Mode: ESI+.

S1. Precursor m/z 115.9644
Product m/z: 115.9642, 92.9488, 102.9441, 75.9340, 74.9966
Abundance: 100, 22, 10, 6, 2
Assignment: Likely inorganic or metal-containing ion. This scan alone may not settle the call. Retention 536 s.

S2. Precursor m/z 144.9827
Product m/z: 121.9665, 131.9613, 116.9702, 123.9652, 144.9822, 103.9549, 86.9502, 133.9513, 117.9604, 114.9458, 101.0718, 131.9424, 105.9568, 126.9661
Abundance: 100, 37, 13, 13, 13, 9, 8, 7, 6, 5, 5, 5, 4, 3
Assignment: Likely inorganic or metal-containing ion. Retention 537 s.

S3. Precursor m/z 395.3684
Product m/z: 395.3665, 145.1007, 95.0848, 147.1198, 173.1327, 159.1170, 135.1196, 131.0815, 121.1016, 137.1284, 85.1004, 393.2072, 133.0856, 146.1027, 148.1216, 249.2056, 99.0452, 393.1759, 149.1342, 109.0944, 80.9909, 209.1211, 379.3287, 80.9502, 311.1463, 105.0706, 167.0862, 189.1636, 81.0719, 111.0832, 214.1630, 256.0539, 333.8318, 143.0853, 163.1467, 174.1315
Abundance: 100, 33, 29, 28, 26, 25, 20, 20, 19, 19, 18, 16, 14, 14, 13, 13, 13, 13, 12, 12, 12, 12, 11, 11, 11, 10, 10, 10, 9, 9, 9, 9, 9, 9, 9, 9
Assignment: Ion formula probably C29H47+. This scan alone may not settle the call. Retention 538 s.

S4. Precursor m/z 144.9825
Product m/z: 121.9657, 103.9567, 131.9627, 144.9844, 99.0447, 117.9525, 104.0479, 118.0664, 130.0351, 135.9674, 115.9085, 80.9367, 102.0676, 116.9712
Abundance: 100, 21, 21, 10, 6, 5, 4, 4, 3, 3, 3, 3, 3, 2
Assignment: Likely inorganic or metal-containing ion. This scan alone may not settle the call. Retention 538 s.

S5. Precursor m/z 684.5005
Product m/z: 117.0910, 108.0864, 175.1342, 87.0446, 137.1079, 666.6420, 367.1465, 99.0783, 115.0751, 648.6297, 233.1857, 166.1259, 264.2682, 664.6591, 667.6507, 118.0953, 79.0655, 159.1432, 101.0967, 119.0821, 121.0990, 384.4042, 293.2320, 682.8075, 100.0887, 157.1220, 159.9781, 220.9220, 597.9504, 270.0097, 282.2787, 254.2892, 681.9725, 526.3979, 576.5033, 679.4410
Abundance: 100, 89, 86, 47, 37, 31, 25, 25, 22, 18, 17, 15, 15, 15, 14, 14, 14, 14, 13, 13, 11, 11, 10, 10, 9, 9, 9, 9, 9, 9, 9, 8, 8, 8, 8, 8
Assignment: Low-mass fragments fit 137.1079 C8H13N2+, 87.0446 C4H7O2+. Retention 539 s.

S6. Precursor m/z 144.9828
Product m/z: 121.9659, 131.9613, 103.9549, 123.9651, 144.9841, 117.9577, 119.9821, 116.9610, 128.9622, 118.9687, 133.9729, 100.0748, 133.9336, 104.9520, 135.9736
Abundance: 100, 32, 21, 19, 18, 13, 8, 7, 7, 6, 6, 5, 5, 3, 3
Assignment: Likely inorganic or metal-containing ion. Retention 540 s.

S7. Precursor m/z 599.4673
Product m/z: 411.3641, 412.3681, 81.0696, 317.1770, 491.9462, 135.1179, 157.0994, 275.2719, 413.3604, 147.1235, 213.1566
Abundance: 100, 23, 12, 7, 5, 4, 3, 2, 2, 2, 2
assignment: C29H47O+ (C9H16O4 lost), -, C6H9+, C19H25O4+, -, -, -, -, -, -, -
Assignment: Ion formula probably C38H63O5+. This scan alone may not settle the call. Retention 542 s.
Structure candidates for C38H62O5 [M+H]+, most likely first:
- CCC(CCC(C)C1CCC2C3C(=O)C=C4CC(OC(=O)CCCCCCCC(=O)O)CCC4(C)C3CCC12C)C(C)C (in silico), p=0.10
- not listed, p=0.90

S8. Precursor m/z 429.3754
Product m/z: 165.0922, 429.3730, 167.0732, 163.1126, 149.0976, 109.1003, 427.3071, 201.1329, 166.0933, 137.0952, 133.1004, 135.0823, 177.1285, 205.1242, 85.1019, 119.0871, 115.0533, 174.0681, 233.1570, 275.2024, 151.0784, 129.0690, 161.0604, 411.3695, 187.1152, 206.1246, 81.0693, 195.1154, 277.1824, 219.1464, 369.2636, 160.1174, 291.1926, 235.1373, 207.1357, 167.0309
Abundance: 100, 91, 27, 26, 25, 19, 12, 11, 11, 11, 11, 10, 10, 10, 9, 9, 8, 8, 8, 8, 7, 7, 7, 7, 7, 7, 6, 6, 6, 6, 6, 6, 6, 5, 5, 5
assignment: C10H13O2+, precursor, -, C11H15O+, C10H13O+, -, -, -, -, -, -, -, C12H17O+, C13H17O2+, C6H13+, C9H11+, -, -, -, C18H27O2+ (C11H22 lost), -, -, C10H9O2+, -, -, -, C6H9+, -, -, -, -, -, -, -, -, -
Assignment: Ion formula C29H49O2+; adduct and structure open. This scan alone may not settle the call. Retention 545 s.

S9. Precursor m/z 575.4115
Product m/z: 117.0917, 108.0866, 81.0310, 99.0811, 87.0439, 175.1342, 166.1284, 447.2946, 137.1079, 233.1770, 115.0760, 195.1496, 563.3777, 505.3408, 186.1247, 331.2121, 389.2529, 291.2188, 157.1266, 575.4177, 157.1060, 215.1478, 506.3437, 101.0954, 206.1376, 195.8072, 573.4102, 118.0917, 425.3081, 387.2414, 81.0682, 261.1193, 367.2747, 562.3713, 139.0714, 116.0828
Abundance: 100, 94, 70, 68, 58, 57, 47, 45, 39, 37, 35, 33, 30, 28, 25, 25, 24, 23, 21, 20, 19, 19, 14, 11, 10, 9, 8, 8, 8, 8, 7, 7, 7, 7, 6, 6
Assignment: Low-mass fragments fit 137.1079 C8H13N2+, 87.0439 C4H7O2+. Retention 546 s.

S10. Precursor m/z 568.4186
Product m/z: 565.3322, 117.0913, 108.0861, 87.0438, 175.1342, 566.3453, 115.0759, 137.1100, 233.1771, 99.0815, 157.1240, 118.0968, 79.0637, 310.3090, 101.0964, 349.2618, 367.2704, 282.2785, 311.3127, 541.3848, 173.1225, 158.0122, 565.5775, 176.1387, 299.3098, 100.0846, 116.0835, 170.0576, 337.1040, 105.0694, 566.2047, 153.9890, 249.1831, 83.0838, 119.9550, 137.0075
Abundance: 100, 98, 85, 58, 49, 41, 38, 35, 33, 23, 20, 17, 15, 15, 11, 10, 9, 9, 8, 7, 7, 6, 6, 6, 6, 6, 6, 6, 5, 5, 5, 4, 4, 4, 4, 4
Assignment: Low-mass fragments fit 99.0815 C6H11O+, 87.0438 C4H7O2+. Retention 546 s.

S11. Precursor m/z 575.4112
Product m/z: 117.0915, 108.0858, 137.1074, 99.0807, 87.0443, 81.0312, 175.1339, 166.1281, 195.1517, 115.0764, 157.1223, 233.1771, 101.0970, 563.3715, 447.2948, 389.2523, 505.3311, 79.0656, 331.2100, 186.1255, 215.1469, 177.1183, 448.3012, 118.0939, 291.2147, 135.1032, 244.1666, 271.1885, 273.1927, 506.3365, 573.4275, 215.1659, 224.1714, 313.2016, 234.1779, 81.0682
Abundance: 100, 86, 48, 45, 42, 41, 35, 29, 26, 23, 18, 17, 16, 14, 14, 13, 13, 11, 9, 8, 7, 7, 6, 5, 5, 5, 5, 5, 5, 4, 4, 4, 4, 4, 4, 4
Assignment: Low-mass fragments fit 137.1074 C8H13N2+, 115.0764 C6H11O2+, 101.0970 C6H13O+, 87.0443 C4H7O2+. Retention 547 s.

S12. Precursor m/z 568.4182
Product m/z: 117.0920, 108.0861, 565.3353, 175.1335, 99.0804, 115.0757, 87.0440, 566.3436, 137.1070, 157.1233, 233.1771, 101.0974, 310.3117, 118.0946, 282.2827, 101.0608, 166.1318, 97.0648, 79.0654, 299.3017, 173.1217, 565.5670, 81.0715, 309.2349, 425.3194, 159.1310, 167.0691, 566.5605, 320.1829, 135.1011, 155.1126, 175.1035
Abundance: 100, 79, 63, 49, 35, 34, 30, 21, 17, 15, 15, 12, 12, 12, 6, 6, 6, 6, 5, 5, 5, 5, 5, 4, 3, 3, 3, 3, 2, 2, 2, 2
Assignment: Low-mass fragments fit 157.1233 C9H17O2+, 117.0920 C6H13O2+, 101.0974 C6H13O+, 101.0608 C5H9O2+, 87.0440 C4H7O2+. Retention 548 s.

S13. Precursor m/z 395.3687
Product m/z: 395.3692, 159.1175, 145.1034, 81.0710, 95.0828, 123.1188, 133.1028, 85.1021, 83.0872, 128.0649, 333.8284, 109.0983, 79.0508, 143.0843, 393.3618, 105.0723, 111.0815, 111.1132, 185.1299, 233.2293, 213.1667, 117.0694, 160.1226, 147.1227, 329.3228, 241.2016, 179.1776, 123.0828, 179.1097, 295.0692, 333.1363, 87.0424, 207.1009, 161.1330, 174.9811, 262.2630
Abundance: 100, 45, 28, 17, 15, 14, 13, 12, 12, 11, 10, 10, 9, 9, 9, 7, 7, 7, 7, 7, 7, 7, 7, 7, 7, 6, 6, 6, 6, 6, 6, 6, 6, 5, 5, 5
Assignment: Ion formula probably C29H47+. This scan alone may not settle the call. Retention 549 s.

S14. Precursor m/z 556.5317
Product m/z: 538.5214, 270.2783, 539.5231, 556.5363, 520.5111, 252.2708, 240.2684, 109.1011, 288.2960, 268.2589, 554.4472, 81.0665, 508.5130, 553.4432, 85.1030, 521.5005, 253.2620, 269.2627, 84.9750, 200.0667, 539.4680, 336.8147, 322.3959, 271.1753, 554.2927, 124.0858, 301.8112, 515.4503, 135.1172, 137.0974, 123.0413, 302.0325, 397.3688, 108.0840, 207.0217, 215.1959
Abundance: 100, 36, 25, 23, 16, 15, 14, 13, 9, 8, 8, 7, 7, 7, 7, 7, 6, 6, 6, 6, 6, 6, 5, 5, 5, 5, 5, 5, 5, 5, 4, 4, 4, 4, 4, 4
assignment: C34H68NO3+ (H2O lost), -, -, precursor, C34H66NO2+ (2 H2O lost), C17H34N+, C16H34N+, C8H13+, -, -, -, -, C33H66NO2+ (CH4O2 lost), -, -, -, -, -, -, -, -, -, -, -, -, -, -, -, C10H15+, C9H13O+, -, -, C25H49O3+ (C9H21NO lost), -, -, -
Assignment: Likely the lipid Cer 34:0;O3 (C34H69NO4, [M+H]+). Retention 549 s.

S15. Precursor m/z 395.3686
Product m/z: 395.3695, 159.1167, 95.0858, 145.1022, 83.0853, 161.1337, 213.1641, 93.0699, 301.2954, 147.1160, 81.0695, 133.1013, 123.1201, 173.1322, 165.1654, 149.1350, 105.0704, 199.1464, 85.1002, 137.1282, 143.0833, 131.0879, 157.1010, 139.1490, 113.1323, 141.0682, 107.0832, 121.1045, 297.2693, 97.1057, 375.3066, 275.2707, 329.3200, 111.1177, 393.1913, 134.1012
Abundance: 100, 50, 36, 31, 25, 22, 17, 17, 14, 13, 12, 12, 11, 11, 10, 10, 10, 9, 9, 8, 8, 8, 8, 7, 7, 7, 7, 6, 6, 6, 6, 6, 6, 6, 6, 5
assignment: precursor, C12H15+, C7H11+, C11H13+, C6H11+, C12H17+, C16H21+ (C13H26 lost), C7H9+, -, -, C6H9+, C10H13+, -, C13H17+, C12H21+, -, C8H9+, -, -, -, -, -, C12H13+, C10H19+, C8H17+, -, -, -, -, -, -, -, C24H41+ (C5H6 lost), C8H15+, -, -
Assignment: Ion formula probably C29H47+. Retention 549 s.
Structure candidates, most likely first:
- Ikshusterol, CCC(CCC(C)C1CCC2C3C(O)C=C4CC(O)CCC4(C)C3CCC12C)C(C)C as [M+H-2H2O]+, p=0.09
- CC=C(CCC(C)C1CCC2C3CC=C4C=CCCC4(C)C3CCC12C)C(C)C as [M+H]+, p=0.08
- not listed, p=0.83

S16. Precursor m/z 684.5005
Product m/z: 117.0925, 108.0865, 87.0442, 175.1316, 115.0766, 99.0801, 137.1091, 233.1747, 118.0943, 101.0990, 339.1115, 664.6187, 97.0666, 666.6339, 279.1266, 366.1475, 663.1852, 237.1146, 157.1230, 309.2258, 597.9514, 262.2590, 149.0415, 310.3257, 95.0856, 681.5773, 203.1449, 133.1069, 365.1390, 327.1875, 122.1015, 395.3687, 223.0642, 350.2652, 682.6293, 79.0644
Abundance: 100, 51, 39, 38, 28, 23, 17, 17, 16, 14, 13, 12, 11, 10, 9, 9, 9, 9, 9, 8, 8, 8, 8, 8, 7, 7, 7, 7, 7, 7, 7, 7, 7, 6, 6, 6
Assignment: Low-mass fragments fit 117.0925 C6H13O2+, 115.0766 C6H11O2+, 95.0856 C7H11+, 87.0442 C4H7O2+. Retention 550 s.

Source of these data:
Sample origin: Homo sapiens
Mass spectrometer: maXis
Study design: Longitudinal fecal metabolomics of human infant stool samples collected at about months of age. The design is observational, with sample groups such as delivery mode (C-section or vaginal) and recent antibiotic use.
Clinical group: born by C-section
Material: stool
Extract: 90% EtOH
Treatment: antibiotic use within <1 week
Dataset: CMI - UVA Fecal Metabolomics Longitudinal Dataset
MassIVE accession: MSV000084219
